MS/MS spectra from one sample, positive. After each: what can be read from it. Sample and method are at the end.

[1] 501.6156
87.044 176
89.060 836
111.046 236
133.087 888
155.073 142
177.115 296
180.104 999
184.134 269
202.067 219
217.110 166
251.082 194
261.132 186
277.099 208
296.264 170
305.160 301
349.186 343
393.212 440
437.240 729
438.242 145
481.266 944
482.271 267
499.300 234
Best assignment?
By mass alone: 89.060 C4H9O2+, 87.044 C4H7O2+. Possible markers: 89.060 (polyethylene glycol unit). Formula: undetermined. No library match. Retention time: 240 s.

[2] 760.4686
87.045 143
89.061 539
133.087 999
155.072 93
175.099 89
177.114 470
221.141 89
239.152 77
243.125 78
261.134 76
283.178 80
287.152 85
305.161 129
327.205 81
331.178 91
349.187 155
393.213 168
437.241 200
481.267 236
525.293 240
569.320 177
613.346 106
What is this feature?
By mass alone: 89.061 C4H9O2+, 87.045 C4H7O2+. Possible markers: 89.061 (polyethylene glycol unit). Formula: undetermined. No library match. Retention time: 242 s.

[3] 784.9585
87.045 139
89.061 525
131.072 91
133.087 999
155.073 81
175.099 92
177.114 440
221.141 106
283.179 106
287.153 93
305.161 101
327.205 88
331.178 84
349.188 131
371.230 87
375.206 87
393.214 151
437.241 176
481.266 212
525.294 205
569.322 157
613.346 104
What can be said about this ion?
By mass alone: 89.061 C4H9O2+, 87.045 C4H7O2+. Possible markers: 89.061 (polyethylene glycol unit). Formula: undetermined. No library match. Retention time: 243 s.

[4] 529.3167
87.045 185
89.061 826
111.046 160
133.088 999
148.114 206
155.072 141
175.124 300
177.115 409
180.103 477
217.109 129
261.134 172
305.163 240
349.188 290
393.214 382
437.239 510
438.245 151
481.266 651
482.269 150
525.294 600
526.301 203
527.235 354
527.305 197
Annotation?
By mass alone: 111.046 C6H7O2+, 89.061 C4H9O2+, 87.045 C4H7O2+. Possible markers: 89.061 (polyethylene glycol unit). Formula: undetermined. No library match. Retention time: 244 s.

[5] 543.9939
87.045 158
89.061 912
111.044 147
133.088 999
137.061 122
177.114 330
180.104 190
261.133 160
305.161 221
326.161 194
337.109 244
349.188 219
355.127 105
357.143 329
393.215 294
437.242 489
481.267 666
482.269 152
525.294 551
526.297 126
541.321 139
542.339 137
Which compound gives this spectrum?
By mass alone: 89.061 C4H9O2+, 87.045 C4H7O2+. Possible markers: 89.061 (polyethylene glycol unit). Formula: undetermined. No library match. Retention time: 245 s.

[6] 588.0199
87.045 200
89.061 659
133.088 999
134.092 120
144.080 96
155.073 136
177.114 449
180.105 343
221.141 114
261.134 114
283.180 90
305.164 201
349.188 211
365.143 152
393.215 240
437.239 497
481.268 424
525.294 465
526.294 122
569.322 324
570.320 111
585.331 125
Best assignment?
By mass alone: 89.061 C4H9O2+, 87.045 C4H7O2+. Possible markers: 89.061 (polyethylene glycol unit). Formula: undetermined. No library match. Retention time: 250 s.

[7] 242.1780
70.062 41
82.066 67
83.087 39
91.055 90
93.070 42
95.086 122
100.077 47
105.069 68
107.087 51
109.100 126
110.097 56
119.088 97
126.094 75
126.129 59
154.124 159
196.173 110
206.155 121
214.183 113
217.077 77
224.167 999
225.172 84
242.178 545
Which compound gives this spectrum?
Neutral losses: H2O to 224.167, CO to 214.183, 2 H2O to 206.155, CH2O2 to 196.173. Formula candidates: C13H24NO3+ (73% of fragment height). If right, neutral C13H23NO3, [M+H]+. Under C13H24NO3+: main product ions: 224.167 C13H22NO2+, 206.155 C13H20NO+, 154.124 C9H16NO+, 126.129 C8H16N+, 110.097 C7H12N+, 109.100 C8H13+, 107.087 C8H11+, 105.069 C8H9+, 100.077 C5H10NO+, 95.086 C7H11+, 93.070 C7H9+, 91.055 C7H7+, 82.066 C5H8N+. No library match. Retention time: 254 s.

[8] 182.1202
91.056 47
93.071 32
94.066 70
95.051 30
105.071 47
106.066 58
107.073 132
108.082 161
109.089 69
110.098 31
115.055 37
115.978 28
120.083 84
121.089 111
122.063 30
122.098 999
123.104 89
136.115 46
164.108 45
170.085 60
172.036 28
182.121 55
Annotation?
Neutral losses: C2H4O2 to 122.098. By mass alone: 122.098 C8H12N+, 108.082 C7H10N+, 94.066 C6H8N+. Formula: undetermined. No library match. Retention time: 261 s.

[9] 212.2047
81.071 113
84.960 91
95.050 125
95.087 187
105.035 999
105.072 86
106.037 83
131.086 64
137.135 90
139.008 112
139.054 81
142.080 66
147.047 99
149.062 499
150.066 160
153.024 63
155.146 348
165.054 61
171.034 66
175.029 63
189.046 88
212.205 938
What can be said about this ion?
By mass alone: 95.087 C7H11+. Formula: undetermined. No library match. Retention time: 271 s.

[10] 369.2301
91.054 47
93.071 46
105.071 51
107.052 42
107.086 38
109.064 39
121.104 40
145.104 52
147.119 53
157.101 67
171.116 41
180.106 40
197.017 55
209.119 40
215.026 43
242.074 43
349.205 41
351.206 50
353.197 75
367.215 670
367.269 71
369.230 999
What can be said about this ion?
Best ion formula, uncertain: C20H33O6+. This ion alone may not settle the call. Retention time: 271 s.

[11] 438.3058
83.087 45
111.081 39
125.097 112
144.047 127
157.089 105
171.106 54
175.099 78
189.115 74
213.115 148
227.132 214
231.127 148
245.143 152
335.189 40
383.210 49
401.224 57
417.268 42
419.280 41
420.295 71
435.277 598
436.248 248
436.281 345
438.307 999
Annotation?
Neutral losses: H2O to 420.295. Formula: undetermined. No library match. Retention time: 274 s.

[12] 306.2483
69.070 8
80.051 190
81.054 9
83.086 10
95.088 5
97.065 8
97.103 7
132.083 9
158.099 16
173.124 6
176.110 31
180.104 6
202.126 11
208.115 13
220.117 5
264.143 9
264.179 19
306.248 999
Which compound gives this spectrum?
By mass alone: 83.086 C6H11+, 80.051 C5H6N+. Formula: undetermined. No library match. Retention time: 277 s.

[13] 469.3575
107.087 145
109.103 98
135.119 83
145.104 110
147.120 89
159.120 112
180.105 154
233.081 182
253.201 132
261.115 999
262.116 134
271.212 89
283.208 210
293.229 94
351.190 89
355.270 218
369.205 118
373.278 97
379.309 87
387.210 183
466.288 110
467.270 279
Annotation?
By mass alone: 109.103 C8H13+, 107.087 C8H11+. Formula: undetermined. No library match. Retention time: 278 s.

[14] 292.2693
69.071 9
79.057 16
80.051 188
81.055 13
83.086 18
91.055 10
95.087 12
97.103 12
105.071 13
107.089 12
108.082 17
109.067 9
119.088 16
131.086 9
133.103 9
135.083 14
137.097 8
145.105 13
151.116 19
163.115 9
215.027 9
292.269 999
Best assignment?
By mass alone: 83.086 C6H11+, 80.051 C5H6N+. Formula: undetermined. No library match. Retention time: 284 s.

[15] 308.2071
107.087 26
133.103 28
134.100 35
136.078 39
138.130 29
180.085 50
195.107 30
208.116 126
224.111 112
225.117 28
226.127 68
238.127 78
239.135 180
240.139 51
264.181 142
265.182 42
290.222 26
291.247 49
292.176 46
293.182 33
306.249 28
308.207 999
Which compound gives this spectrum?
By mass alone: 107.087 C8H11+. Formula candidates: C14H30NO6+ (64% of fragment height); C18H30NOS+ (79% of fragment height). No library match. Retention time: 286 s.

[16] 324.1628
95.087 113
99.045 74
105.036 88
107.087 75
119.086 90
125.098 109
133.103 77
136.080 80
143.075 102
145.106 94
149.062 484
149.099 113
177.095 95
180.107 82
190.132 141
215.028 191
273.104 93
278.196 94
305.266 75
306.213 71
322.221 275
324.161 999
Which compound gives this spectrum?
By mass alone: 107.087 C8H11+, 95.087 C7H11+. Formula: undetermined. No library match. Retention time: 287 s.

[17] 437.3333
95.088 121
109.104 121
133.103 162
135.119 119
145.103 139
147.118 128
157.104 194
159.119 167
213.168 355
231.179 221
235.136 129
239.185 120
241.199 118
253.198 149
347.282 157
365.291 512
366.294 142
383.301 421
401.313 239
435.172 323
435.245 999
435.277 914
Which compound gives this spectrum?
Neutral losses: 2 H2O to 401.313, 3 H2O to 383.301. Formula: undetermined. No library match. Retention time: 287 s.

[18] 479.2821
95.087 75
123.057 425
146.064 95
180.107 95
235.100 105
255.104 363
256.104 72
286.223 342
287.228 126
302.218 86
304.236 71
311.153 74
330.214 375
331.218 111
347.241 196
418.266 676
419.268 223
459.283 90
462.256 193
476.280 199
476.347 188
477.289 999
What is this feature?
Neutral losses: NH3 to 462.256, C5H8O4 to 347.241. By mass alone: 95.087 C7H11+. Formula: undetermined. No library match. Retention time: 295 s.

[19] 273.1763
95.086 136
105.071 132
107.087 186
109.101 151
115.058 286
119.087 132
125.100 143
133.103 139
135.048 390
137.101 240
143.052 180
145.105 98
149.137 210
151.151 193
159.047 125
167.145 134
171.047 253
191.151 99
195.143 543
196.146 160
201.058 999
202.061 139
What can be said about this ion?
By mass alone: 167.145 C11H19O+, 95.086 C7H11+. Formula: undetermined. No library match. Retention time: 301 s.

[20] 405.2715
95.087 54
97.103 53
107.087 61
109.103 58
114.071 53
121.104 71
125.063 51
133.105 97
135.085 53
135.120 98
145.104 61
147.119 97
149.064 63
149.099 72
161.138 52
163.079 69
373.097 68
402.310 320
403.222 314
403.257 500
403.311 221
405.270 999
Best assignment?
By mass alone: 109.103 C8H13+, 95.087 C7H11+. Formula: undetermined. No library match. Retention time: 312 s.

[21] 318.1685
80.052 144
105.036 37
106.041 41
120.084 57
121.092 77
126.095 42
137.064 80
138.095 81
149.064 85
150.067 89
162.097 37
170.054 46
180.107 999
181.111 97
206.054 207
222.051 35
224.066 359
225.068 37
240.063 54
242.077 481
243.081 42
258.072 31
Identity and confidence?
Best ion formula, uncertain: C13H24N3O6+. The call may need more than this one scan. Some main peaks are unassigned, so the spectrum may be mixed. Retention time: 323 s.

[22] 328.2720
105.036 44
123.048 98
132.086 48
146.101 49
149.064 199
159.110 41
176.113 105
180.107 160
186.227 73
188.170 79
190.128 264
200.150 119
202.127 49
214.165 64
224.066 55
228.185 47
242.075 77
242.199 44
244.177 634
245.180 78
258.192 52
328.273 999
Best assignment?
Formula: undetermined. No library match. Retention time: 323 s.

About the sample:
Species: Homo sapiens
Acquired on: impact
Material: Urine
Method: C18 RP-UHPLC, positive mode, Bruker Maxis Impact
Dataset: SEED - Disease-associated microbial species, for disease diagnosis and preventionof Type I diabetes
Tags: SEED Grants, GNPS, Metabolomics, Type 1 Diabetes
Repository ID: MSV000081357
